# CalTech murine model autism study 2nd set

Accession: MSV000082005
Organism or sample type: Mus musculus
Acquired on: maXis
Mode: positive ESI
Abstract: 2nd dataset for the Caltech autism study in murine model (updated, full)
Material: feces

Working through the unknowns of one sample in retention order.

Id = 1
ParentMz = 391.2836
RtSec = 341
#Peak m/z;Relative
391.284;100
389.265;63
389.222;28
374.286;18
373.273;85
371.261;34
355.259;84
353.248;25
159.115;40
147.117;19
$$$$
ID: The ion is C24H39O4+.

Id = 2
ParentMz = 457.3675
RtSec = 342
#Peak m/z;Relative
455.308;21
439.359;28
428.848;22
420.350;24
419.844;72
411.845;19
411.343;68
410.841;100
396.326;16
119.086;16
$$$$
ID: Best ion formula, uncertain: C30H49O3+. A better scan would help confirm this. Some main peaks are unassigned, so the spectrum may be mixed.

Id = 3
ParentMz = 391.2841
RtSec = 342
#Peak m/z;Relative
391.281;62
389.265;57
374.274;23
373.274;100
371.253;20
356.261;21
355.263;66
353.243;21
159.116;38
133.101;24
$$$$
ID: The ion is C24H39O4+. A better scan would help confirm this.

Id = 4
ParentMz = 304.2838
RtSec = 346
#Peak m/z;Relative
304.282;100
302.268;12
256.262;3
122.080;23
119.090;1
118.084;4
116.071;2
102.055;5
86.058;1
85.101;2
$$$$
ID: Ion C17H38NO3+, likely [M+H]+ of C17H37NO3; structure open.
Structure candidates for C17H37NO3 [M+H]+, most likely first: 0.30 N,N-bis(2-hydroxyethyl)tridecan-1-amine oxide, CCCCCCCCCCCCC[N+]([O-])(CCO)CCO; 0.70 none of these
Peaks: 304.282 = precursor; 256.262 = C16H34NO+ (loss of CH4O2); 122.080 = C4H12NO3+; 116.071 = C5H10NO2+; 102.055 = C4H8NO2+; 85.101 = C6H13+

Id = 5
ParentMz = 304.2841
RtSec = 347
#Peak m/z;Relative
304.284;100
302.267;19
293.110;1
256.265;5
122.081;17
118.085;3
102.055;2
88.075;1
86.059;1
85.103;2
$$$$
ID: Best ion formula, uncertain: C17H38NO3+.

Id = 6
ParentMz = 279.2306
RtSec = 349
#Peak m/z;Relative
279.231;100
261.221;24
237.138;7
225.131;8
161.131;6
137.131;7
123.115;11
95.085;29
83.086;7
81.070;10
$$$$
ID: The ion is C18H31O2+.

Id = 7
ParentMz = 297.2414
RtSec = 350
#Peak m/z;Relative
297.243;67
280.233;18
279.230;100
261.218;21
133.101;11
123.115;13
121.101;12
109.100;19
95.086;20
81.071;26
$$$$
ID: Neutral losses: H2O to 279.230. Tentative formulas, best first: C18H33O3+ 0.93. The first would be C18H32O3 as [M+H]+. Assuming C18H33O3+: assigned ions: 279.230 C18H31O2+, 133.101 C10H13+, 121.101 C9H13+, 109.100 C8H13+, 95.086 C7H11+. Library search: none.

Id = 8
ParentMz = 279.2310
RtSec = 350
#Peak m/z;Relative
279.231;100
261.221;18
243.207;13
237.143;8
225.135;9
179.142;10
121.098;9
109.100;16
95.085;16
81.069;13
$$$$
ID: The ion is C18H31O2+.

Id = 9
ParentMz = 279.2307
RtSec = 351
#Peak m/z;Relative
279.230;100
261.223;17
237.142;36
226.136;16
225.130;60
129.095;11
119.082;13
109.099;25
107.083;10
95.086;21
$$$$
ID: Best ion formula, uncertain: C18H31O2+. A better scan would help confirm this. Some main peaks are unassigned, so the spectrum may be mixed.

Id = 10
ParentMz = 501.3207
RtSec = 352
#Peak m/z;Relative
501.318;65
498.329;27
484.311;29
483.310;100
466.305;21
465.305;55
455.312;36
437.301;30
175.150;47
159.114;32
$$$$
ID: The ion is C30H45O6+.

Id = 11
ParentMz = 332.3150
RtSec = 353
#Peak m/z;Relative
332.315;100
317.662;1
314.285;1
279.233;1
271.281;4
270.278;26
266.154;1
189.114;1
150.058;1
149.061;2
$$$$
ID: Best ion formula, uncertain: C19H42NO3+.
Peaks: 332.315 = precursor; 270.278 = C17H36NO+ (loss of C2H6O2)

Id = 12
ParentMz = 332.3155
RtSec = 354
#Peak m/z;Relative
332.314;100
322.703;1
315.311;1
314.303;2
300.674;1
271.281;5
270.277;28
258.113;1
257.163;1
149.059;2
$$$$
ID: The ion is C19H42NO3+. A better scan would help confirm this.
Peaks: 332.314 = precursor; 314.303 = C19H40NO2+ (loss of H2O); 270.277 = C17H36NO+ (loss of C2H6O2)

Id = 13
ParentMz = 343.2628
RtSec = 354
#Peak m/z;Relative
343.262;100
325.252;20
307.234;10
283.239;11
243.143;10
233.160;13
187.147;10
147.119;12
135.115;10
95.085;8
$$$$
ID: Neutral losses: H2O to 325.252. Small ions: 95.085 C7H11+. No confident formula. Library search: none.

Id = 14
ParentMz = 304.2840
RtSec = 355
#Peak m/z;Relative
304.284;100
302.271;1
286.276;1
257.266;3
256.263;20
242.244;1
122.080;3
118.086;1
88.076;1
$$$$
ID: Tentatively N,N-bis(2-hydroxyethyl)tridecan-1-amine oxide, CCCCCCCCCCCCC[N+]([O-])(CCO)CCO or a related isomer (C17H37NO3, [M+H]+). Class: Organonitrogen compounds.
Structure candidates for C17H37NO3 [M+H]+, most likely first: 0.40 N,N-bis(2-hydroxyethyl)tridecan-1-amine oxide, CCCCCCCCCCCCC[N+]([O-])(CCO)CCO; 0.60 none of these
Peaks: 304.284 = precursor; 256.263 = C16H34NO+ (loss of CH4O2); 122.080 = C4H12NO3+; 118.086 = C5H12NO2+; 88.076 = C4H10NO+

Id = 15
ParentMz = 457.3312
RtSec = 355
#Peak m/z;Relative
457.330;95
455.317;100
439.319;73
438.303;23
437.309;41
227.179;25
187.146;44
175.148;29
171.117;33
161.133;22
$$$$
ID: The ion is C29H45O4+.

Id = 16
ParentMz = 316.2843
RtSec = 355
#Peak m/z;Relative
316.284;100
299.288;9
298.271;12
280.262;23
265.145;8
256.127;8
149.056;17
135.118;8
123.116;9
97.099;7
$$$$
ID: Best ion formula, uncertain: C18H38NO3+.

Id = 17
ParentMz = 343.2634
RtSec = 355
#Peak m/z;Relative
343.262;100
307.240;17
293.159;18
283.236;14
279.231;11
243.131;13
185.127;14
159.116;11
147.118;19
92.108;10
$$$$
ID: The ion is C23H35O2+. A better scan would help confirm this.

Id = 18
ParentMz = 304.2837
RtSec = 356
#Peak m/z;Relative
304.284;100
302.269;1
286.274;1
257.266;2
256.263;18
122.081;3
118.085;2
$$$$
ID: Tentatively N,N-bis(2-hydroxyethyl)tridecan-1-amine oxide, CCCCCCCCCCCCC[N+]([O-])(CCO)CCO or a related isomer (C17H37NO3, [M+H]+). Class: Organonitrogen compounds.
Structure candidates for C17H37NO3 [M+H]+, most likely first: 0.40 N,N-bis(2-hydroxyethyl)tridecan-1-amine oxide, CCCCCCCCCCCCC[N+]([O-])(CCO)CCO; 0.60 none of these
Peaks: 304.284 = precursor; 286.274 = C17H36NO2+ (loss of H2O); 256.263 = C16H34NO+ (loss of CH4O2); 122.081 = C4H12NO3+; 118.085 = C5H12NO2+

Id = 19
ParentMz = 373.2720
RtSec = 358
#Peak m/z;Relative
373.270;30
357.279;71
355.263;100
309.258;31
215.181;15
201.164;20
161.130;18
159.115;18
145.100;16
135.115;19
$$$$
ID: The ion is C24H37O3+.

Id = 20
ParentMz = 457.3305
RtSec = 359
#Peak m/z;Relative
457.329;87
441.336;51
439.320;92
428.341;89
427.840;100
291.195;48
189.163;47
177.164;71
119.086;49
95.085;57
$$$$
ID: The ion is C29H45O4+.
Peaks: 457.329 = precursor; 439.320 = C29H43O3+ (loss of H2O); 291.195 = C18H27O3+; 189.163 = C14H21+; 119.086 = C9H11+; 95.085 = C7H11+

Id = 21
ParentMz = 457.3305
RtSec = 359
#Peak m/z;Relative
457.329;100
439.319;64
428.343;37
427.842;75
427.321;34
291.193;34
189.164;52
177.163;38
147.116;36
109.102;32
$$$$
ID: The ion is C29H45O4+.
Peaks: 457.329 = precursor; 439.319 = C29H43O3+ (loss of H2O); 427.321 = C28H43O3+ (loss of CH2O); 291.193 = C18H27O3+; 189.164 = C14H21+; 177.163 = C13H21+; 147.116 = C11H15+; 109.102 = C8H13+

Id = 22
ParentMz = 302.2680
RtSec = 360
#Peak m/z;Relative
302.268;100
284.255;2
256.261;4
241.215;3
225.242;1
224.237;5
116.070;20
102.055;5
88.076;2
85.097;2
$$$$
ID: The ion is C17H36NO3+. A better scan would help confirm this.
Structure candidates, most likely first: 0.06 2-tetradecyloxirane-2-carboxylic acid, CCCCCCCCCCCCCCC1(C(=O)O)CO1 as [M+NH4]+; 0.03 2-dodecylpiperidine-3,4,5-triol, CCCCCCCCCCCCC1NCC(O)C(O)C1O as [M+H]+; 0.91 none of these
Peaks: 302.268 = precursor; 256.261 = C16H34NO+ (loss of CH2O2); 241.215 = C15H29O2+ (loss of C2H7NO); 224.237 = C15H30N+ (loss of C2H6O3); 116.070 = C5H10NO2+; 102.055 = C4H8NO2+; 88.076 = C4H10NO+

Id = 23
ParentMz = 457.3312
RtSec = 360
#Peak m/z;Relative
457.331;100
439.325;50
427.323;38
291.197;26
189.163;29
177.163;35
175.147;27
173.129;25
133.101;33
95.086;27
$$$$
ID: The ion is C29H45O4+. A better scan would help confirm this.

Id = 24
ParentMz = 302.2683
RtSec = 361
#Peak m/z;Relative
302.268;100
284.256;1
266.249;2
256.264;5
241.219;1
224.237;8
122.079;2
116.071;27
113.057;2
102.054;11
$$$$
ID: The ion is C17H36NO3+. A better scan would help confirm this.
Structure candidates, most likely first: 0.06 2-tetradecyloxirane-2-carboxylic acid, CCCCCCCCCCCCCCC1(C(=O)O)CO1 as [M+NH4]+; 0.03 2-dodecylpiperidine-3,4,5-triol, CCCCCCCCCCCCC1NCC(O)C(O)C1O as [M+H]+; 0.91 none of these
Peaks: 302.268 = precursor; 284.256 = C17H34NO2+ (loss of H2O); 256.264 = C16H34NO+ (loss of CH2O2); 224.237 = C15H30N+ (loss of C2H6O3); 116.071 = C5H10NO2+; 102.054 = C4H8NO2+

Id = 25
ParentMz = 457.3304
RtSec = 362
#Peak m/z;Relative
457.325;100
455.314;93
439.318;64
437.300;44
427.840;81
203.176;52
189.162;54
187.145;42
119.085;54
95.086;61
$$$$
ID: Neutral losses: H2O to 439.318. Small ions: 119.085 C9H11+, 95.086 C7H11+. No confident formula. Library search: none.

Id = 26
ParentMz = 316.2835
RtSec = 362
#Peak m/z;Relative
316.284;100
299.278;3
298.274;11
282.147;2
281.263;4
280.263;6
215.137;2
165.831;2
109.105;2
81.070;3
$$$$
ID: The ion is C18H38NO3+.

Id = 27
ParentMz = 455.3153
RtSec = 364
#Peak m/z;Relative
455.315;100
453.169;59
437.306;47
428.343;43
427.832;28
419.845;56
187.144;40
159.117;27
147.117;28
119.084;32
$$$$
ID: Neutral losses: H2O to 437.306. Small ions: 147.117 C11H15+. No confident formula. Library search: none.

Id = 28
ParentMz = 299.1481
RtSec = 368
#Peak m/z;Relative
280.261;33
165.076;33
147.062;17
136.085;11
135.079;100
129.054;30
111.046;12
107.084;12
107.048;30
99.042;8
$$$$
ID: Best ion formula, uncertain: C15H23O6+.
Structure candidates for C15H22O6 [M+H]+, most likely first: 0.23 CC(Cc1ccc(O)cc1)OC1CC(O)C(O)C(CO)O1; 0.06 CCC(OC1CC(O)C(O)C(CO)O1)c1ccc(O)cc1; 0.05 2-[2-(4-methoxyphenyl)ethoxy]-6-methyloxane-3,4,5-triol, COc1ccc(CCOC2OC(C)C(O)C(O)C2O)cc1; 0.66 none of these
Peaks: 165.076 = C6H13O5+; 135.079 = C9H11O+; 129.054 = C6H9O3+; 107.084 = C8H11+; 107.048 = C7H7O+

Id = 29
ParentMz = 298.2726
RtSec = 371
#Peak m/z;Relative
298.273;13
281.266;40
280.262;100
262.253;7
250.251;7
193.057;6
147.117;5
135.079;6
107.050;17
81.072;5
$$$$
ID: Ion C18H36NO2+, likely [M+H]+ of C18H35NO2; structure open.
Peaks: 298.273 = precursor; 280.262 = C18H34NO+ (loss of H2O); 262.253 = C18H32N+ (loss of 2 H2O); 250.251 = C17H32N+ (loss of CH4O2); 147.117 = C11H15+; 135.079 = C9H11O+

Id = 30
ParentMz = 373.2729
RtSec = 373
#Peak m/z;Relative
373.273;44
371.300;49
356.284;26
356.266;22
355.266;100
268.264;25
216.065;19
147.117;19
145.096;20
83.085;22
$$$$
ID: Best ion formula, uncertain: C24H37O3+. Some main peaks are unassigned, so the spectrum may be mixed.

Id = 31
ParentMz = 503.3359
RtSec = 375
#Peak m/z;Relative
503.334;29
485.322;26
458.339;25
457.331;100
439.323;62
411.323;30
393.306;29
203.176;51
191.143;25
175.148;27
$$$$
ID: Likely Medicagenic acid, CC1(C)CCC2(C(=O)O)CCC3(C)C(=CCC4C5(C)CC(O)C(O)C(C)(C(=O)O)C5CCC43C)C2C1 or a close isomer (C30H46O6, [M+H]+).
Structure candidates for C30H46O6 [M+H]+, most likely first: 0.45 Medicagenic acid, CC1(C)CCC2(C(=O)O)CCC3(C)C(=CCC4C5(C)CC(O)C(O)C(C)(C(=O)O)C5CCC43C)C2C1; 0.05 CC1CCC2(C(=O)O)CCC3(C(=O)O)C(=CCC4C5(C)CC(O)C(O)C(C)(C)C5CCC43C)C2C1C; 0.03 CC1CCC2(C(=O)O)CCC3(C)C(=CCC4C5(C)CC(O)C(O)C(C)(C(=O)O)C5CCC43C)C2C1C (in silico); 0.47 none of these
Peaks: 503.334 = precursor; 485.322 = C30H45O5+ (loss of H2O); 458.339 = C29H46O4+•; 457.331 = C29H45O4+ (loss of CH2O2); 411.323 = C28H43O2+ (loss of C2H4O4); 191.143 = C13H19O+; 175.148 = C13H19+

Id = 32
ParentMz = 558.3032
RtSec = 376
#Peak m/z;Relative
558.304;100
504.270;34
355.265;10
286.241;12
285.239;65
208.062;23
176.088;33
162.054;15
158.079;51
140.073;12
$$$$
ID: Neutral losses: 3 H2O to 504.270. No confident formula. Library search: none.

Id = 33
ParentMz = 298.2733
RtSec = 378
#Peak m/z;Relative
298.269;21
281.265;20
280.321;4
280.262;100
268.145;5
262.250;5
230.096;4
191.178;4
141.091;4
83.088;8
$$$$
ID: Ion C18H36NO2+, likely [M+H]+ of C18H35NO2; structure open.
Peaks: 298.269 = precursor; 280.262 = C18H34NO+ (loss of H2O); 141.091 = C8H13O2+

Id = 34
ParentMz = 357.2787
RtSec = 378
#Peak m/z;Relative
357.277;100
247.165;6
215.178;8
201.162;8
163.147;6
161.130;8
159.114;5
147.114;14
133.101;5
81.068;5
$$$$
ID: The ion is C24H37O2+.
